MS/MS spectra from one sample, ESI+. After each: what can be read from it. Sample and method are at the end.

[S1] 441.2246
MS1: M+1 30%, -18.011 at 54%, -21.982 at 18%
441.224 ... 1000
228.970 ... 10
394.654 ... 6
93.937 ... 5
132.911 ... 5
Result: Ion formula probably C24H34NaO6+. This ion alone may not settle the call. RT = 12.0 min CE 23.

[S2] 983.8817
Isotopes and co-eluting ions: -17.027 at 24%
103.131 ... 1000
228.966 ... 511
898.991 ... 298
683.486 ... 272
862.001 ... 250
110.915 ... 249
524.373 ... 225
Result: Ion formula probably C63H116NO6+. What was isolated is the M+1 isotope of that ion. RT = 12.0 min CE 23.

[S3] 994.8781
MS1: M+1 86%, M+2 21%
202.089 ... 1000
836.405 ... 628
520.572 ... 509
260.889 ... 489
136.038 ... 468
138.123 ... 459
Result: Ion formula probably C64H116NO6+. Some main peaks are unassigned, so the spectrum may be mixed. RT = 12.0 min CE 23.

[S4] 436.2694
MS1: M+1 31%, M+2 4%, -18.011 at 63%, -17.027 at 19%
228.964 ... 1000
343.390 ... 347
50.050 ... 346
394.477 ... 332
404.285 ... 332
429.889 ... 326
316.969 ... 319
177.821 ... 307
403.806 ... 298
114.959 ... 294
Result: Ion formula probably C24H38NO6+. A better scan would help confirm this. Some main peaks are unassigned, so the spectrum may be mixed. RT = 12.0 min CE 23.

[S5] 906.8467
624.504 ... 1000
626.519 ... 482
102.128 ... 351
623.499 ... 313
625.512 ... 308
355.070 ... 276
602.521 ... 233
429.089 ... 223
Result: Ion formula probably C57H112NO6+. A better scan would help confirm this. The spectrum may be mixed. RT = 12.1 min CE 23.

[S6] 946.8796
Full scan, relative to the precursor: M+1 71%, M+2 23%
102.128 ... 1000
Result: Ion formula probably C60H116NO6+. RT = 12.1 min CE 23.

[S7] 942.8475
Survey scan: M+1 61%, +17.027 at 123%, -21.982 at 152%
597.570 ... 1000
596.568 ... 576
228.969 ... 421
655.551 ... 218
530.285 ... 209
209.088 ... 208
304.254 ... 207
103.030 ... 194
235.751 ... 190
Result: Ion formula probably C60H112NO6+. RT = 12.1 min CE 23.

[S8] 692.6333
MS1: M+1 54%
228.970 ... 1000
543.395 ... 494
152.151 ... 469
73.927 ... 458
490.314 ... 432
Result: Ion formula probably C47H82NO2+. A better scan would help confirm this. Some main peaks are unassigned, so the spectrum may be mixed. RT = 12.1 min CE 23.

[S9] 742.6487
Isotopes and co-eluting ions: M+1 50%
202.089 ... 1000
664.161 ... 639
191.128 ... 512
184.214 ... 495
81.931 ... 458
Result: Ion formula probably C51H84NO2+. A better scan would help confirm this. Some main peaks are unassigned, so the spectrum may be mixed. RT = 12.1 min CE 23.

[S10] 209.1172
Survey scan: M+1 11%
209.117 ... 1000 precursor
135.080 ... 797 C9H11O+ (C3H6O2 lost)
149.023 ... 20
Result: Ion C12H17O3+, likely [M+H]+ of C12H16O3; structure open. RT = 12.2 min CE 23.

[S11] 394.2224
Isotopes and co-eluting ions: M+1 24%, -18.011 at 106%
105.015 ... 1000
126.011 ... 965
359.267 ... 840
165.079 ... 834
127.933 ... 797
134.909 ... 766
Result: Ion formula probably C21H32NO6+. A better scan would help confirm this. RT = 12.2 min CE 23.

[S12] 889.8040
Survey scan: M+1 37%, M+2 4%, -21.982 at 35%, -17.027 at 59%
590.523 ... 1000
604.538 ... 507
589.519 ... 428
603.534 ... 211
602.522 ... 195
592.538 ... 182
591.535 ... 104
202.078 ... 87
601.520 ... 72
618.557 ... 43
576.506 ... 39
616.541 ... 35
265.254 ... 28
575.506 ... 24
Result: The ion is C56H106NO6+. What was isolated is the M+1 isotope of that ion. RT = 12.2 min CE 23.

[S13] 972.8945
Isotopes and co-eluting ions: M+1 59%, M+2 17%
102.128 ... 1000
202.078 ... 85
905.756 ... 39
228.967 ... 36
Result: The ion is C62H118NO6+. A better scan would help confirm this. RT = 12.2 min CE 23.

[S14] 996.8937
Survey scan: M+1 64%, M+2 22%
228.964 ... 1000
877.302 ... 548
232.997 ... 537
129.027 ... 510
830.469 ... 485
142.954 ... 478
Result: Ion formula probably C64H118NO6+. Some main peaks are unassigned, so the spectrum may be mixed. RT = 12.2 min CE 23.

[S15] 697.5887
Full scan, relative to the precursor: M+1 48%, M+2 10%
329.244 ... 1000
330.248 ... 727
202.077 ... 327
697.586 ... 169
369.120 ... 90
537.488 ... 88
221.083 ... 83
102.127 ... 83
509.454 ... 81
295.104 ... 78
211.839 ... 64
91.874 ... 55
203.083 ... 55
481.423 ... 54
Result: Ion formula probably C47H78NaO2+. This ion alone may not settle the call. RT = 12.2 min CE 23.

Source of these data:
Organism or sample type: Homo sapiens
Mass spectrometer: Thermo Orbitrap Exploris 240
Study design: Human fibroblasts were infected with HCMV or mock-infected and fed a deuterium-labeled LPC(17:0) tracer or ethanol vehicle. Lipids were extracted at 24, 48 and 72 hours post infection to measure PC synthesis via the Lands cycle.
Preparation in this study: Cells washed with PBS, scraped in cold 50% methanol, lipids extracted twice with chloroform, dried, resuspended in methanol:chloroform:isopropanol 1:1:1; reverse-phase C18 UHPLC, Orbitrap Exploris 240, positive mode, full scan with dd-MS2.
Sample metadata: treatment: HCMV infection (TB40/E-GFP); time: 24 hours post infection; material: cultured fibroblast cells; strain: HFF-hTERT fibroblasts
Dataset: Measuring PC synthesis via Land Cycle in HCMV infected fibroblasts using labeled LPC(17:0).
